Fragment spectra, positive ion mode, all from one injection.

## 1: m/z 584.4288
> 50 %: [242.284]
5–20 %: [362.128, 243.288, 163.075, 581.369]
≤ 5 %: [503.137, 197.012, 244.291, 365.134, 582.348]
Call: Candidate ion formulas, none certain: C36H58NO5+ 0.18. RT 355 s.

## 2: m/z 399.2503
> 50 %: [163.075 [C10H11O2+], 299.160 [C12H28O6P+ (piece *OP(=O)(OCCOCCCC)OCCOCCCC)], 199.073 [C6H16O5P+], 399.249 [precursor]]
20–50 %: [105.034 [C7H5O+], 101.096 [C6H13O+ (piece *CCOCCCC)]]
5–20 %: [300.163, 83.086 [C6H11+], 98.983 [H4O4P+]]
≤ 5 %: [343.152]
Call: Likely Tri(butoxyethyl)phosphate, CCCCOCCOP(=O)(OCCOCCCC)OCCOCCCC (C18H39O7P, [M+H]+). Class: Organic phosphoric acids and derivatives. RT 361 s.
Possible structures for C18H39O7P [M+H]+ (probability): Tri(butoxyethyl)phosphate, CCCCOCCOP(=O)(OCCOCCCC)OCCOCCCC (0.80); tris[1-(2-methylpropoxy)ethyl] phosphate, CC(C)COC(C)OP(=O)(OC(C)OCC(C)C)OC(C)OCC(C)C (0.04); tris[2-(2-methylpropoxy)ethyl] phosphate, CC(C)COCCOP(=O)(OCCOCC(C)C)OCCOCC(C)C (0.04); not listed (0.12)

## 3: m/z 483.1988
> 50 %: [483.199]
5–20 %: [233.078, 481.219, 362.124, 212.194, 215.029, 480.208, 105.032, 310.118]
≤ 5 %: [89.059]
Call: Low-mass fragments fit 89.059 C4H9O2+. Commonly read as 89.059 (polyethylene glycol unit), though other structures fit. RT 351 s.

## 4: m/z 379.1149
> 50 %: [163.075 [C10H11O2+], 379.115 [precursor]]
20–50 %: [105.034 [C7H5O+]]
5–20 %: [164.078]
≤ 5 %: [282.282, 105.013, 217.049, 348.112, 185.065, 149.099]
Call: Ion formula probably C20H20NaO6+. This scan alone may not settle the call. RT 352 s.

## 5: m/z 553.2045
> 50 %: [149.059 [C9H9O2+], 553.205 [precursor]]
20–50 %: [193.085 [C11H13O3+]]
5–20 %: [341.102 [C19H17O6+], 150.063, 105.033 [C7H5O+]]
≤ 5 %: [385.125, 194.088, 151.069, 242.282]
Call: [M+Na]+ of C28H34O10; best candidate, uncertain: bis[2-(2-benzoyloxyethoxy)ethyl] hexanedioate, O=C(CCCCC(=O)OCCOCCOC(=O)c1ccccc1)OCCOCCOC(=O)c1ccccc1. RT 355 s.
Possible structures for C28H34O10 [M+Na]+ (probability): bis[2-(2-benzoyloxyethoxy)ethyl] hexanedioate, O=C(CCCCC(=O)OCCOCCOC(=O)c1ccccc1)OCCOCCOC(=O)c1ccccc1 (0.53); not listed (0.47)

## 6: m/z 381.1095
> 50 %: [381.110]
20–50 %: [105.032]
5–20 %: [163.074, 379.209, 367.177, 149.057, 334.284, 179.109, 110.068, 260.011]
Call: Composition C20H22KO5+; not identified further. Another ion of the same compound would help confirm this. RT 360 s.

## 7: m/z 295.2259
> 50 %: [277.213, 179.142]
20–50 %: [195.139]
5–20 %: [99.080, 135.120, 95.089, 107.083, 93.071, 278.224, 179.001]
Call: Composition C18H31O3+; not identified further. RT 356 s.

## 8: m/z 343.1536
> 50 %: [163.075 [C10H11O2+]]
20–50 %: [105.033 [C7H5O+]]
5–20 %: [164.079]
≤ 5 %: [106.037]
Call: [M+H]+ of C20H22O5; probably Di(propylene glycol) dibenzoate, CC(COCC(C)OC(=O)c1ccccc1)OC(=O)c1ccccc1 or a near isomer. Class: Benzene and substituted derivatives. RT 356 s.
Possible structures for C20H22O5 [M+H]+ (probability): Di(propylene glycol) dibenzoate, CC(COCC(C)OC(=O)c1ccccc1)OC(=O)c1ccccc1 (0.34); 2-(2-benzoyloxypropoxy)propyl benzoate, CC(COC(=O)c1ccccc1)OCC(C)OC(=O)c1ccccc1 (0.11); 3-(3-benzoyloxypropoxy)propyl benzoate, O=C(OCCCOCCCOC(=O)c1ccccc1)c1ccccc1 (0.10); 2-(1-benzoyloxypropan-2-yloxy)propyl benzoate, CC(COC(=O)c1ccccc1)OC(C)COC(=O)c1ccccc1 (0.09); not listed (0.36)

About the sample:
Organism: Homo sapiens
Acquired on: maXis
Sample metadata: material: feces
Data set: Danone fermentation study
Repository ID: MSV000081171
